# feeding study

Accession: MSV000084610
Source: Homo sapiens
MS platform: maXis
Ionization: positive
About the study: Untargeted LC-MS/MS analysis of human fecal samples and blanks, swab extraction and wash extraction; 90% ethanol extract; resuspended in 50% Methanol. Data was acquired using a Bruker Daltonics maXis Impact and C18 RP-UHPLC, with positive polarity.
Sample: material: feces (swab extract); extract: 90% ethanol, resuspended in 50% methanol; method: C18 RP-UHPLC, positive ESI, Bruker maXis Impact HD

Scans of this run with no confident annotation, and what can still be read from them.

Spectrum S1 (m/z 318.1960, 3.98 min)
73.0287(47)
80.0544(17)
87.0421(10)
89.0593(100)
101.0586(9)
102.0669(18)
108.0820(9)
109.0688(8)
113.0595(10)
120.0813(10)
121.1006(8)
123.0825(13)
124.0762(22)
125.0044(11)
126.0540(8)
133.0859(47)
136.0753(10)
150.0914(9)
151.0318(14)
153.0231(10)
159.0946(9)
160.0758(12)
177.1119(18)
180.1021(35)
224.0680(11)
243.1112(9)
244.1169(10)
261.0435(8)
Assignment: Small ions: 124.0762 C7H10NO+, 121.1006 C9H13+, 120.0813 C8H10N+, 89.0593 C4H9O2+, 73.0287 C3H5O2+. Possible markers: 89.0593 (polyethylene glycol unit).

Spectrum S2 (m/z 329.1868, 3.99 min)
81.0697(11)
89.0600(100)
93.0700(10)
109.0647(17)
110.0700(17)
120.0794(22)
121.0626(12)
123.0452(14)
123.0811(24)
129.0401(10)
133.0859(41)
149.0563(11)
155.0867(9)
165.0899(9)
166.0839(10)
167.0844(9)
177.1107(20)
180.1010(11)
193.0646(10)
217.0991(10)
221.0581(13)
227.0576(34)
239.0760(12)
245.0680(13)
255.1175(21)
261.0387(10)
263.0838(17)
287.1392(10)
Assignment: Precursor loses C3H6 to 287.1392. Small ions: 133.0859 C6H13O3+, 123.0811 C8H11O+, 93.0700 C7H9+, 89.0600 C4H9O2+, 81.0697 C6H9+. Possible markers: 133.0859 (polyethylene glycol unit), 89.0600 (polyethylene glycol unit).

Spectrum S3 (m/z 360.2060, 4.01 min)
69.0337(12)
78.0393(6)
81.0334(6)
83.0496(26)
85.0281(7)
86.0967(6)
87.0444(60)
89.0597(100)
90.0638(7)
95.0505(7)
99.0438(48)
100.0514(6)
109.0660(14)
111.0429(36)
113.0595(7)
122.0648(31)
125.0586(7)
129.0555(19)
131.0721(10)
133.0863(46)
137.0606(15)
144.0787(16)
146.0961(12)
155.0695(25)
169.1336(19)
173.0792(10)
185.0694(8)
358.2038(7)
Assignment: Small ions: 169.1336 C9H17N2O+, 146.0961 C10H12N+, 133.0863 C6H13O3+, 89.0597 C4H9O2+, 87.0444 C4H7O2+, 86.0967 C5H12N+, 85.0281 C4H5O2+, 83.0496 C5H7O+, 69.0337 C4H5O+. Possible markers: 133.0863 (polyethylene glycol unit), 89.0597 (polyethylene glycol unit).

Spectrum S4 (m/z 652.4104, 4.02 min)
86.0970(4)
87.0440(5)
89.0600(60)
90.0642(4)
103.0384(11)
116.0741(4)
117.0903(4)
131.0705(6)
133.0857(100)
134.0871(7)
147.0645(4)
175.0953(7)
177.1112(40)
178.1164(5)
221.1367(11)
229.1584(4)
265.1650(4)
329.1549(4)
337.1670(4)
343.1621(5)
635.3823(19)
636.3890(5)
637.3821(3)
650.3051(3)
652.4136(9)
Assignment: [M+NH4]+ of C28H58O15, probably HO-PEG14-OH, OCCOCCOCCOCCOCCOCCOCCOCCOCCOCCOCCOCCOCCOCCO. Confidence 0.84.
Peaks: 87.0440: C4H7O2+; 89.0600: C4H9O2+ (piece *CCOCCO); 103.0384: C4H7O3+; 117.0903: C6H13O2+; 131.0705: C6H11O3+; 133.0857: C6H13O3+ (piece *CCOCCOCCO); 177.1112: C8H17O4+ (piece *CCOCCOCCOCCO); 229.1584: C16H21O+; 265.1650: C12H25O6+ (piece *CCOCCOCCOCCOCCOCCO); 635.3823: C28H59O15+; 652.4136: C28H62NO15+ (precursor)
Candidates for C28H58O15 [M+NH4]+, with the chance of each: 84% HO-PEG14-OH, OCCOCCOCCOCCOCCOCCOCCOCCOCCOCCOCCOCCOCCOCCO; 16% none of these

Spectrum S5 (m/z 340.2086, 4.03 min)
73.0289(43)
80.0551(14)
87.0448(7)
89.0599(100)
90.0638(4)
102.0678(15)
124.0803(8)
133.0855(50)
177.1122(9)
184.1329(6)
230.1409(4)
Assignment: Small ions: 89.0599 C4H9O2+, 87.0448 C4H7O2+, 73.0289 C3H5O2+. Possible markers: 89.0599 (polyethylene glycol unit).

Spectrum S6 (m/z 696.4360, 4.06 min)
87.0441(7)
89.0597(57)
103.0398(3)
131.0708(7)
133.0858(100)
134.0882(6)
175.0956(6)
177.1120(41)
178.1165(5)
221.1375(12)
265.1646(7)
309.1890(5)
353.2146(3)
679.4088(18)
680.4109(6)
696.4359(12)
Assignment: [M+NH4]+ of C30H62O16, probably HO-PEG15-OH, OCCOCCOCCOCCOCCOCCOCCOCCOCCOCCOCCOCCOCCOCCOCCO. Confidence 0.75.
Peaks: 87.0441: C4H7O2+; 89.0597: C4H9O2+ (piece *CCOCCO); 131.0708: C6H11O3+; 133.0858: C6H13O3+ (piece *CCOCCOCCO); 175.0956: C8H15O4+; 177.1120: C8H17O4+ (piece *CCOCCOCCOCCO); 221.1375: C10H21O5+ (piece *CCOCCOCCOCCOCCO); 265.1646: C12H25O6+ (piece *CCOCCOCCOCCOCCOCCO); 679.4088: C30H63O16+; 696.4359: C30H66NO16+ (precursor)
Candidates for C30H62O16 [M+NH4]+, with the chance of each: 75% HO-PEG15-OH, OCCOCCOCCOCCOCCOCCOCCOCCOCCOCCOCCOCCOCCOCCOCCO; 25% none of these

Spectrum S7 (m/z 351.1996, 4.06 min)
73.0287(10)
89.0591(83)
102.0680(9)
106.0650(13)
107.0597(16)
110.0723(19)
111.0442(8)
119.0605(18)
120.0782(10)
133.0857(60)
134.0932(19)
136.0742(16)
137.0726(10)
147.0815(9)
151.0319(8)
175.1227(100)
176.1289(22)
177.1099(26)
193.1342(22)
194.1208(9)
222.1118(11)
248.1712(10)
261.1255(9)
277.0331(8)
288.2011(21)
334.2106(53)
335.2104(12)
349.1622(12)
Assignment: Small ions: 119.0605 C7H7N2+, 111.0442 C6H7O2+, 107.0597 C6H7N2+, 106.0650 C7H8N+, 89.0591 C4H9O2+, 73.0287 C3H5O2+. Possible markers: 89.0591 (polyethylene glycol unit).

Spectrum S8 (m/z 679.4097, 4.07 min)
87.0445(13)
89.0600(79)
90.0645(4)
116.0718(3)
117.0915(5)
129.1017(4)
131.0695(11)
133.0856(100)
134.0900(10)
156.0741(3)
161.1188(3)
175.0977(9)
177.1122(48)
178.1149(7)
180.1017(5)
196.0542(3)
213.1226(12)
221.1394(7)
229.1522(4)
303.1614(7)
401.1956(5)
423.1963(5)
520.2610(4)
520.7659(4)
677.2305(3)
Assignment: Tentatively HO-PEG15-OH, OCCOCCOCCOCCOCCOCCOCCOCCOCCOCCOCCOCCOCCOCCOCCO (C30H62O16, [M+H]+). Class: Organooxygen compounds. Confidence 0.66.
Peaks: 87.0445: C4H7O2+; 89.0600: C4H9O2+; 117.0915: C6H13O2+; 131.0695: C6H11O3+; 133.0856: C6H13O3+; 177.1122: C8H17O4+; 221.1394: C10H21O5+
Candidates for C30H62O16 [M+H]+, with the chance of each: 66% HO-PEG15-OH, OCCOCCOCCOCCOCCOCCOCCOCCOCCOCCOCCOCCOCCOCCOCCO; 34% none of these

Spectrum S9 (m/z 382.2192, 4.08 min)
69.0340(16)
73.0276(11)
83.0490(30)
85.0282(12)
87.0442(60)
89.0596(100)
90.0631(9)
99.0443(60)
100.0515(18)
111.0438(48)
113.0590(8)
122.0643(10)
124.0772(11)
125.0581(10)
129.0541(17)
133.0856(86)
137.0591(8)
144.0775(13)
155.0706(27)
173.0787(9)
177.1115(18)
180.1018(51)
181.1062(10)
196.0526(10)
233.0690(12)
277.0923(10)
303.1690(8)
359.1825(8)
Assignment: Small ions: 155.0706 C8H11O3+, 99.0443 C5H7O2+, 89.0596 C4H9O2+, 87.0442 C4H7O2+, 85.0282 C4H5O2+, 73.0276 C3H5O2+, 69.0340 C4H5O+. Possible markers: 89.0596 (polyethylene glycol unit).

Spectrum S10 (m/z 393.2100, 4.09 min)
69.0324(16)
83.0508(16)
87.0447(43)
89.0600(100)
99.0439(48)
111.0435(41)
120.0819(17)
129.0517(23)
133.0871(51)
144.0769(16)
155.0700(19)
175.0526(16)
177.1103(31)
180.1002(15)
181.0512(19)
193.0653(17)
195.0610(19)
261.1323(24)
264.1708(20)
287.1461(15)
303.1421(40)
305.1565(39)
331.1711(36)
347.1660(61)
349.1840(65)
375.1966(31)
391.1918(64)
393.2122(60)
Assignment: Small ions: 89.0600 C4H9O2+, 87.0447 C4H7O2+. Possible markers: 89.0600 (polyethylene glycol unit).

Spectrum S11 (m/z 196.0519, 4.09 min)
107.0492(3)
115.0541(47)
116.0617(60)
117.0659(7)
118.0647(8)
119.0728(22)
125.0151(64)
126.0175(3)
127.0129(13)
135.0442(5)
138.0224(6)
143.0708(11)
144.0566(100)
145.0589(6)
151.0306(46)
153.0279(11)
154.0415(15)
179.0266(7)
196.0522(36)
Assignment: Probably not a sample metabolite as such: calcium adduct ion, CaC7H12N2O2+. Confidence 0.55.

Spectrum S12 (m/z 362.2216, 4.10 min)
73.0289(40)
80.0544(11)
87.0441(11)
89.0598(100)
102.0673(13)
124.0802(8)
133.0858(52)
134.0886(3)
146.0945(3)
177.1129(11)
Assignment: Small ions: 89.0598 C4H9O2+, 87.0441 C4H7O2+, 73.0289 C3H5O2+. Possible markers: 89.0598 (polyethylene glycol unit).

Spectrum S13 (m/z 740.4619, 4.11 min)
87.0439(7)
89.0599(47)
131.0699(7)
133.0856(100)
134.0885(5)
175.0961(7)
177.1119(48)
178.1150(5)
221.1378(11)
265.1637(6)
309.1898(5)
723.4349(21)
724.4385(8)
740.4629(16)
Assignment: Tentatively HO-PEG16-OH, OCCOCCOCCOCCOCCOCCOCCOCCOCCOCCOCCOCCOCCOCCOCCOCCO (C32H66O17, [M+NH4]+). Confidence 0.69.
Peaks: 87.0439: C4H7O2+; 89.0599: C4H9O2+; 131.0699: C6H11O3+; 133.0856: C6H13O3+; 175.0961: C8H15O4+; 177.1119: C8H17O4+; 221.1378: C10H21O5+; 265.1637: C12H25O6+; 309.1898: C14H29O7+; 723.4349: C32H67O17+; 740.4629: C32H70NO17+ (precursor)
Candidates for C32H66O17 [M+NH4]+, with the chance of each: 69% HO-PEG16-OH, OCCOCCOCCOCCOCCOCCOCCOCCOCCOCCOCCOCCOCCOCCOCCOCCO; 31% none of these

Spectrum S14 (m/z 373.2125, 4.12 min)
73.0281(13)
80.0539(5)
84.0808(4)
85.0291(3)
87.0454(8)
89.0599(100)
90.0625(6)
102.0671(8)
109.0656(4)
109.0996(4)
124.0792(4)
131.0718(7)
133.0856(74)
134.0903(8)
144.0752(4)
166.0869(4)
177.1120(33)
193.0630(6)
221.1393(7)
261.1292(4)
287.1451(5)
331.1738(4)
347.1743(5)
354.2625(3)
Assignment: Probably not a sample metabolite as such: magnesium adduct ion, MgC17H35NO4S+. Confidence 0.54.

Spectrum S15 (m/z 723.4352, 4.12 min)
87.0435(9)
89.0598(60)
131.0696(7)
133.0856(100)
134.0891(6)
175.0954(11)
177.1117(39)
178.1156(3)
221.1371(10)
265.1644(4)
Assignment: Tentatively HO-PEG16-OH, OCCOCCOCCOCCOCCOCCOCCOCCOCCOCCOCCOCCOCCOCCOCCOCCO (C32H66O17, [M+H]+). Confidence 0.68.
Peaks: 87.0435: C4H7O2+; 89.0598: C4H9O2+; 131.0696: C6H11O3+; 133.0856: C6H13O3+; 177.1117: C8H17O4+; 265.1644: C12H25O6+
Candidates for C32H66O17 [M+H]+, with the chance of each: 68% HO-PEG16-OH, OCCOCCOCCOCCOCCOCCOCCOCCOCCOCCOCCOCCOCCOCCOCCOCCO; 32% none of these

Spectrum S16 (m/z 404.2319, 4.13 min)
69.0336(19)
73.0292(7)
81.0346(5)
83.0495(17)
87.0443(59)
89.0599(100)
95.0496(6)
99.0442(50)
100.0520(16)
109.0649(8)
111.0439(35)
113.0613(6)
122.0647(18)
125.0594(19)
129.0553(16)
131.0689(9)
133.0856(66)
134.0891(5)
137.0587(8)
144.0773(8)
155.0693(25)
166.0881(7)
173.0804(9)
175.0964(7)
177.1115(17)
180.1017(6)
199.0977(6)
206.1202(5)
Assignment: Small ions: 129.0553 C6H9O3+, 109.0649 C7H9O+, 99.0442 C5H7O2+, 95.0496 C6H7O+, 89.0599 C4H9O2+, 87.0443 C4H7O2+, 83.0495 C5H7O+, 73.0292 C3H5O2+, 69.0336 C4H5O+. Possible markers: 89.0599 (polyethylene glycol unit).

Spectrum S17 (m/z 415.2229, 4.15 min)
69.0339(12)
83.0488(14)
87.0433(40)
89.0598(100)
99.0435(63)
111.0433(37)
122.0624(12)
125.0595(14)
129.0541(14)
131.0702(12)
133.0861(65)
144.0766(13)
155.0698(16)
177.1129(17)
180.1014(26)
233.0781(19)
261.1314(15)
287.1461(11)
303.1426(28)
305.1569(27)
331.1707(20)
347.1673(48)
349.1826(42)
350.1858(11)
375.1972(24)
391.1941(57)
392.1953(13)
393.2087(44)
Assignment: Small ions: 144.0766 C5H10N3O2+, 133.0861 C6H13O3+, 131.0702 C6H11O3+, 89.0598 C4H9O2+, 87.0433 C4H7O2+, 69.0339 C4H5O+. Possible markers: 133.0861 (polyethylene glycol unit), 89.0598 (polyethylene glycol unit).

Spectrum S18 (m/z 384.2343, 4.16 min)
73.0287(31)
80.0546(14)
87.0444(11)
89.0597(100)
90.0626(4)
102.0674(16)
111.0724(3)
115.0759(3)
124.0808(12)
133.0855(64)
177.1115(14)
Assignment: Small ions: 89.0597 C4H9O2+, 87.0444 C4H7O2+, 73.0287 C3H5O2+. Possible markers: 89.0597 (polyethylene glycol unit).

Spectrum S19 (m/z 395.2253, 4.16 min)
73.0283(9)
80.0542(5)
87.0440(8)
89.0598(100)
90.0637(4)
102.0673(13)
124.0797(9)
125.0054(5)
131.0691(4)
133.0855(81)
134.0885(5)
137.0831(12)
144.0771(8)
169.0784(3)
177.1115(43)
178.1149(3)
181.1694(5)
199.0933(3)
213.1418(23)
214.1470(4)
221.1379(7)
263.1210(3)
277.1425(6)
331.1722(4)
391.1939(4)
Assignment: Probably not a sample metabolite as such: magnesium adduct ion, MgC18H33N3O5+. Confidence 0.52.
